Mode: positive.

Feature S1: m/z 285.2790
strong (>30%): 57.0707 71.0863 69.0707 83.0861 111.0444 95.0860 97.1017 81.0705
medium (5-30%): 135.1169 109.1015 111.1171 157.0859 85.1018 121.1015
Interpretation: By mass alone: 111.1171 C8H15+, 97.1017 C7H13+, 85.1018 C6H13+, 83.0861 C6H11+, 81.0705 C6H9+, 71.0863 C5H11+, 69.0707 C5H9+. Retention time: 43.0 min.

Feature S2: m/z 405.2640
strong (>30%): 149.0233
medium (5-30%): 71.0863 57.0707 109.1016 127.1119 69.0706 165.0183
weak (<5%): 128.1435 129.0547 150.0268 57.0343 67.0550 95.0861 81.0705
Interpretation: By mass alone: 127.1119 C8H15O+, 109.1016 C8H13+, 71.0863 C5H11+, 69.0706 C5H9+. Retention time: 43.1 min.

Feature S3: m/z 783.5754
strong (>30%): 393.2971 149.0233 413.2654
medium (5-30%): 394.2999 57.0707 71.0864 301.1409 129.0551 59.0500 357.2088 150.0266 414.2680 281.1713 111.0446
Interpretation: By mass alone: 129.0551 C6H9O3+, 111.0446 C6H7O2+, 71.0864 C5H11+, 57.0707 C4H9+. Retention time: 43.1 min.

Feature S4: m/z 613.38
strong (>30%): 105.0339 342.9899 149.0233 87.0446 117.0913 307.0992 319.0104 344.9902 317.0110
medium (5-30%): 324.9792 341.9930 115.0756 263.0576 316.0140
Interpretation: By mass alone: 117.0913 C6H13O2+, 115.0756 C6H11O2+, 87.0446 C4H7O2+. Retention time: 43.1 min.

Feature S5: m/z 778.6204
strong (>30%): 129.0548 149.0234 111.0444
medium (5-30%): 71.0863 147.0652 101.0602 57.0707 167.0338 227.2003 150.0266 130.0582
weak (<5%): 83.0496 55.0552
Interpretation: By mass alone: 129.0548 C6H9O3+, 111.0444 C6H7O2+, 101.0602 C5H9O2+, 71.0863 C5H11+. Retention time: 43.1 min.

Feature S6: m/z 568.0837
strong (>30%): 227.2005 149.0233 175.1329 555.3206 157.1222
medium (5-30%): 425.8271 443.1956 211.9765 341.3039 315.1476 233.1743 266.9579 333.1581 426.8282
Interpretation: No confident match or formula. Retention time: 43.1 min.

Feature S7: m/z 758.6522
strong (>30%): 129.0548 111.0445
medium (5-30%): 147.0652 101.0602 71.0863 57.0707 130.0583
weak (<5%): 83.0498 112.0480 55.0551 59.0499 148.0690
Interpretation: By mass alone: 129.0548 C6H9O3+, 111.0445 C6H7O2+, 101.0602 C5H9O2+, 71.0863 C5H11+. Retention time: 43.1 min.

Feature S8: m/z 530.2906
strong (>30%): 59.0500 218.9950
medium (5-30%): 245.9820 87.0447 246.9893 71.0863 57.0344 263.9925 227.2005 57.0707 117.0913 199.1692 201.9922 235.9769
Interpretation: By mass alone: 117.0913 C6H13O2+, 87.0447 C4H7O2+, 71.0863 C5H11+, 59.0500 C3H7O+. Retention time: 43.1 min.

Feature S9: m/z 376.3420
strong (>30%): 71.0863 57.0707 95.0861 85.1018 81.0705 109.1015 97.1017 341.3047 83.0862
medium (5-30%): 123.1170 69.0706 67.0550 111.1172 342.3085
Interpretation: By mass alone: 123.1170 C9H15+, 111.1172 C8H15+, 109.1015 C8H13+, 97.1017 C7H13+, 95.0861 C7H11+, 85.1018 C6H13+, 83.0862 C6H11+, 81.0705 C6H9+, 71.0863 C5H11+, 69.0706 C5H9+, 67.0550 C5H7+. Retention time: 43.1 min.

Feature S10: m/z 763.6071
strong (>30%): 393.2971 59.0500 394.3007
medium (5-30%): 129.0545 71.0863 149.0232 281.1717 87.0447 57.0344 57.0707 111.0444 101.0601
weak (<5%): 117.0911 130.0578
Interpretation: By mass alone: 111.0444 C6H7O2+, 101.0601 C5H9O2+, 87.0447 C4H7O2+, 71.0863 C5H11+, 59.0500 C3H7O+, 57.0707 C4H9+. Retention time: 43.2 min.

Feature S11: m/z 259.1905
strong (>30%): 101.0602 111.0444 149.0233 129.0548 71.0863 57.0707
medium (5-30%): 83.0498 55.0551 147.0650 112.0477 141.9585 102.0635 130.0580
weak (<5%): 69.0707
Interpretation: By mass alone: 129.0548 C6H9O3+, 101.0602 C5H9O2+, 83.0498 C5H7O+, 71.0863 C5H11+. Retention time: 43.2 min.

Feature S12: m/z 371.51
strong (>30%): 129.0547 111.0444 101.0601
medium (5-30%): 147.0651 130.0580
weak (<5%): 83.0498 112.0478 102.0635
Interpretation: By mass alone: 111.0444 C6H7O2+, 101.0601 C5H9O2+. Retention time: 43.2 min.

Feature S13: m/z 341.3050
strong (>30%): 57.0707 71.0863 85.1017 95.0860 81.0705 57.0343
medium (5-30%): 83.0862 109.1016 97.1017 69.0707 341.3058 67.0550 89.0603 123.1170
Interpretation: By mass alone: 123.1170 C9H15+, 109.1016 C8H13+, 97.1017 C7H13+, 95.0860 C7H11+, 89.0603 C4H9O2+, 85.1017 C6H13+, 83.0862 C6H11+, 81.0705 C6H9+, 71.0863 C5H11+, 69.0707 C5H9+, 67.0550 C5H7+, 57.0343 C3H5O+. Retention time: 43.2 min.

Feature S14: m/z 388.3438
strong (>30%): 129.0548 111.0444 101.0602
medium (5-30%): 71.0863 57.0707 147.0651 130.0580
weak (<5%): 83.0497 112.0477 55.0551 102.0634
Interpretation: By mass alone: 129.0548 C6H9O3+, 111.0444 C6H7O2+, 101.0602 C5H9O2+, 71.0863 C5H11+. Retention time: 43.2 min.

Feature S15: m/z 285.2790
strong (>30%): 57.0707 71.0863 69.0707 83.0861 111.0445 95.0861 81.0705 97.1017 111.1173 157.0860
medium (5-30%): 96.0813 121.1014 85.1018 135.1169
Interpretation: By mass alone: 111.1173 C8H15+, 97.1017 C7H13+, 85.1018 C6H13+, 83.0861 C6H11+, 81.0705 C6H9+, 71.0863 C5H11+, 69.0707 C5H9+. Retention time: 43.2 min.

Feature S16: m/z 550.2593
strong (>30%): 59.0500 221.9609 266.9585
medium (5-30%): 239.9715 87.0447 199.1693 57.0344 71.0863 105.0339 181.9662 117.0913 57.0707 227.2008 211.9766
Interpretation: By mass alone: 117.0913 C6H13O2+, 87.0447 C4H7O2+, 71.0863 C5H11+, 59.0500 C3H7O+. Retention time: 43.2 min.

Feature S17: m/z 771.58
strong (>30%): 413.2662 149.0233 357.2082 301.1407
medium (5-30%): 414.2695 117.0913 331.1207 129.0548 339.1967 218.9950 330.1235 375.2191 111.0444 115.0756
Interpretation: By mass alone: 129.0548 C6H9O3+, 117.0913 C6H13O2+, 115.0756 C6H11O2+, 111.0444 C6H7O2+. Retention time: 43.2 min.

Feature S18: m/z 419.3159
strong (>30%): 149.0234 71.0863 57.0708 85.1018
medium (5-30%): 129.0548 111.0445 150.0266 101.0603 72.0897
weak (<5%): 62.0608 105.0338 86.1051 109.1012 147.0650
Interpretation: By mass alone: 129.0548 C6H9O3+, 111.0445 C6H7O2+, 101.0603 C5H9O2+, 85.1018 C6H13+, 71.0863 C5H11+. Retention time: 43.2 min.

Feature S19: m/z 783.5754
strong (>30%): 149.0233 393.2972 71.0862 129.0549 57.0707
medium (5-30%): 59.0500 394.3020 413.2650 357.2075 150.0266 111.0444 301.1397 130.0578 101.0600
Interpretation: By mass alone: 129.0549 C6H9O3+, 111.0444 C6H7O2+, 101.0600 C5H9O2+, 71.0862 C5H11+, 59.0500 C3H7O+, 57.0707 C4H9+. Retention time: 43.3 min.

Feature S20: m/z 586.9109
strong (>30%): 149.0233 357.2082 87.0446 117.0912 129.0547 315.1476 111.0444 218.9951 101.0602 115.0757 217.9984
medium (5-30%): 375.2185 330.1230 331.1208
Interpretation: By mass alone: 117.0912 C6H13O2+, 115.0757 C6H11O2+, 111.0444 C6H7O2+, 101.0602 C5H9O2+, 87.0446 C4H7O2+. Retention time: 43.3 min.

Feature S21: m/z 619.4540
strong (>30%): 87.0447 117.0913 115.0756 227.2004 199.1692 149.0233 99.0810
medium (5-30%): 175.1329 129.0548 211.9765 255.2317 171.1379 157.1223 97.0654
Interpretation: By mass alone: 129.0548 C6H9O3+, 117.0913 C6H13O2+, 115.0756 C6H11O2+, 99.0810 C6H11O+, 97.0654 C6H9O+, 87.0447 C4H7O2+. Retention time: 43.3 min.

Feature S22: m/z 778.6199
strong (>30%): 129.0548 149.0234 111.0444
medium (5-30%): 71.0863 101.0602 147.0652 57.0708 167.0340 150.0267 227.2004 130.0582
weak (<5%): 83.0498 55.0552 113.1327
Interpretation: By mass alone: 129.0548 C6H9O3+, 111.0444 C6H7O2+, 101.0602 C5H9O2+, 71.0863 C5H11+. Retention time: 43.3 min.

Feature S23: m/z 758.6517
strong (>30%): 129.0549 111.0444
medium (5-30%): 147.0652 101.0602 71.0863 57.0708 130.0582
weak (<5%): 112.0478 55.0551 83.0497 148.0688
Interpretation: By mass alone: 129.0549 C6H9O3+, 111.0444 C6H7O2+, 101.0602 C5H9O2+, 71.0863 C5H11+. Retention time: 43.3 min.

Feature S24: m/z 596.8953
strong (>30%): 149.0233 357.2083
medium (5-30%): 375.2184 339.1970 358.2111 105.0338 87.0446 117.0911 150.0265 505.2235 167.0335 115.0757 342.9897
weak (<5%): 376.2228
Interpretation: By mass alone: 117.0911 C6H13O2+, 115.0757 C6H11O2+, 87.0446 C4H7O2+. Retention time: 43.3 min.

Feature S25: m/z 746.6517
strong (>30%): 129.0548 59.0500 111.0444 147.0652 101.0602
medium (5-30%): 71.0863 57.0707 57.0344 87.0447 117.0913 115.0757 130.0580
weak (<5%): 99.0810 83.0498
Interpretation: By mass alone: 129.0548 C6H9O3+, 117.0913 C6H13O2+, 115.0757 C6H11O2+, 111.0444 C6H7O2+, 101.0602 C5H9O2+, 87.0447 C4H7O2+, 71.0863 C5H11+, 59.0500 C3H7O+. Retention time: 43.3 min.

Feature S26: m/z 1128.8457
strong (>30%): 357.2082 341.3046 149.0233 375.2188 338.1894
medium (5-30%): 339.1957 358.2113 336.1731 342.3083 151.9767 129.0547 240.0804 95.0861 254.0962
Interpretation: By mass alone: 95.0861 C7H11+. Retention time: 43.3 min.

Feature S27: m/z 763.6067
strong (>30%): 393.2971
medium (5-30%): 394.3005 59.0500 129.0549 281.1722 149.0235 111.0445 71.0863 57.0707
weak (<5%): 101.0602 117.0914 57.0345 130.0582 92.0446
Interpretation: By mass alone: 129.0549 C6H9O3+, 111.0445 C6H7O2+, 71.0863 C5H11+, 59.0500 C3H7O+, 57.0707 C4H9+. Retention time: 43.3 min.

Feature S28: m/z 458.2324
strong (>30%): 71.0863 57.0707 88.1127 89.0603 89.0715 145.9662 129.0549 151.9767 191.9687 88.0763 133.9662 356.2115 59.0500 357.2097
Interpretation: By mass alone: 129.0549 C6H9O3+, 89.0715 C3H9N2O+, 89.0603 C4H9O2+, 88.1127 C5H14N+, 88.0763 C4H10NO+, 71.0863 C5H11+, 59.0500 C3H7O+. Retention time: 43.3 min.

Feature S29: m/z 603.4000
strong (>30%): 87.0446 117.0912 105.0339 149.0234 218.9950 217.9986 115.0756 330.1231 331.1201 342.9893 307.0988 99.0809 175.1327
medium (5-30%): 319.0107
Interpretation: By mass alone: 117.0912 C6H13O2+, 115.0756 C6H11O2+, 99.0809 C6H11O+, 87.0446 C4H7O2+. Retention time: 43.3 min.

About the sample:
Sample origin: Theonella swinhoei
Instrument: Q Exactive
Sample metadata: strain: yellow chemotype; material: whole sponge
Title: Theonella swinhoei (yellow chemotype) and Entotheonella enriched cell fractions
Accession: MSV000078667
